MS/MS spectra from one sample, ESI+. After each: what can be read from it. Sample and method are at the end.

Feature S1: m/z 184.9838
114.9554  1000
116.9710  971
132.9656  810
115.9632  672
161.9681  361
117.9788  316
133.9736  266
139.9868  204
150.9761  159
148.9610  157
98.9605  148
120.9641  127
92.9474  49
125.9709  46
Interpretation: Reads as inorganic or metal-containing ion. Confidence 0.80. tR 8.1 min.

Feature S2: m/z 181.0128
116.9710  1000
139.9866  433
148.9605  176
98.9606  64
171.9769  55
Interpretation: Reads as inorganic or metal-containing ion. Confidence 0.80. tR 8.0 min.

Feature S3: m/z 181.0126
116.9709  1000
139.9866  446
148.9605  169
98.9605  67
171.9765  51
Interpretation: Reads as inorganic or metal-containing ion. Confidence 0.80. tR 8.7 min.

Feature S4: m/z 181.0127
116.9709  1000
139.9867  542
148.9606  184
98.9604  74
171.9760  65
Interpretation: Reads as inorganic or metal-containing ion. Confidence 0.80. tR 8.2 min.

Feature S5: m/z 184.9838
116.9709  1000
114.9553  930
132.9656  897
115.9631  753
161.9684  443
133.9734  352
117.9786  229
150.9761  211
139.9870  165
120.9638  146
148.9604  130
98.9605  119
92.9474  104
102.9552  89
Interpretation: Reads as inorganic or metal-containing ion. Confidence 0.80. tR 8.2 min.

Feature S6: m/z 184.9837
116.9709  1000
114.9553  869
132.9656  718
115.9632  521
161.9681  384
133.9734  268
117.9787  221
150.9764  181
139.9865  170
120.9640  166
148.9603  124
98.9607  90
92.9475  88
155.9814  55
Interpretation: Reads as inorganic or metal-containing ion. Confidence 0.80. tR 8.7 min.

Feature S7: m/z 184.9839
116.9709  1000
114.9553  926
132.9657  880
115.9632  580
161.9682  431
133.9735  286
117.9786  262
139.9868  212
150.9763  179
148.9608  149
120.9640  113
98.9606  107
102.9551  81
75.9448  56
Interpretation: Reads as inorganic or metal-containing ion. Confidence 0.80. tR 8.3 min.

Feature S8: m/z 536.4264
262.2506  1000 = C18H32N+
518.4157  193 = C32H56NO4+ (loss of H2O)
280.2607  102 = C18H34NO+
170.0797  102 = C8H12NO3+
95.0847  91 = C7H11+
114.0540  86 = C5H8NO2+
250.2506  74 = C17H32N+
206.1156  73 = C12H16NO2+
482.3953  68 = C32H52NO2+ (loss of 3 H2O)
109.1002  58 = C8H13+
184.0952  57 = C9H14NO3+
128.0697  56 = C6H10NO2+
236.2343  52
121.1001  51 = C9H13+
Interpretation: A weak lead: Cer 32:4;O4, C32H57NO5, [M+H]+. Confidence 0.82. tR 8.0 min.

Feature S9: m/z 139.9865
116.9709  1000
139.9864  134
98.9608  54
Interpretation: Reads as inorganic or metal-containing ion. Confidence 0.65. tR 8.5 min.

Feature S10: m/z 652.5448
617.5089  1000 = C39H69O5+ (loss of H2O + NH3)
339.2868  841 = C21H39O3+
81.0694  339 = C6H9+
95.0849  314 = C7H11+
279.2292  292 = C18H31O2+
353.2664  282 = C21H37O4+
121.1005  221 = C9H13+
83.0849  210 = C6H11+
109.1002  209 = C8H13+
153.1261  182 = C10H17O+
183.1360  168 = C11H19O2+
135.1153  167 = C10H15+
107.0846  140 = C8H11+
97.1004  126 = C7H13+
Interpretation: Best ion formula, uncertain: C39H74NO6+. tR 8.1 min.

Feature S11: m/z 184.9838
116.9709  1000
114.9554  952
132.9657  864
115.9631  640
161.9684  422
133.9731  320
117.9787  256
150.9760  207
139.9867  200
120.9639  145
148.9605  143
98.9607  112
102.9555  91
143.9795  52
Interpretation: Reads as inorganic or metal-containing ion. Confidence 0.80. tR 8.5 min.

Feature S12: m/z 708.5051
495.2616  1000 = C31H40ClO3+
439.1995  610 = C27H32ClO3+
551.3236  445 = C35H48ClO3+ (loss of C10H23N)
607.3860  428 = C39H56ClO3+ (loss of C6H15N)
383.1375  363 = C23H24ClO3+
663.4481  307 = C43H64ClO3+ (loss of C2H7N)
327.0751  155 = C19H16ClO3+
Interpretation: Best ion formula, uncertain: C45H71ClNO3+. A better scan would help confirm this. Confidence 0.75. tR 8.6 min.

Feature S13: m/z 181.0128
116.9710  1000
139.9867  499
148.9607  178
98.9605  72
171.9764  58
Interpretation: Reads as inorganic or metal-containing ion. Confidence 0.80. tR 8.5 min.

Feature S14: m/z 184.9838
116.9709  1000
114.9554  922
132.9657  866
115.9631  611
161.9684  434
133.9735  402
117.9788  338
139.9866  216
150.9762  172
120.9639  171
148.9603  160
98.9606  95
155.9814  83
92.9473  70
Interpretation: Reads as inorganic or metal-containing ion. Confidence 0.80. tR 8.0 min.

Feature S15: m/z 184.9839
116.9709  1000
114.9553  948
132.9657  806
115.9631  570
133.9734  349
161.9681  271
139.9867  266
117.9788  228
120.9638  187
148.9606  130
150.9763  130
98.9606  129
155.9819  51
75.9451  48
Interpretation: Reads as inorganic or metal-containing ion. Confidence 0.80. tR 8.6 min.

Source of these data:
Organism or sample type: Homo sapiens
Instrument: Q Exactive
Preparation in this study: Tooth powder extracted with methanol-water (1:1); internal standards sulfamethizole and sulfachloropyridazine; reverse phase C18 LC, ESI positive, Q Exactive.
Material: tooth powder
Extract: methanol-water (1:1)
Clinical group: no disease reported
Method: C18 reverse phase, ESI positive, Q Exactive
Title: phase2 1000 teeth
Keywords: Teeth, Stains
MassIVE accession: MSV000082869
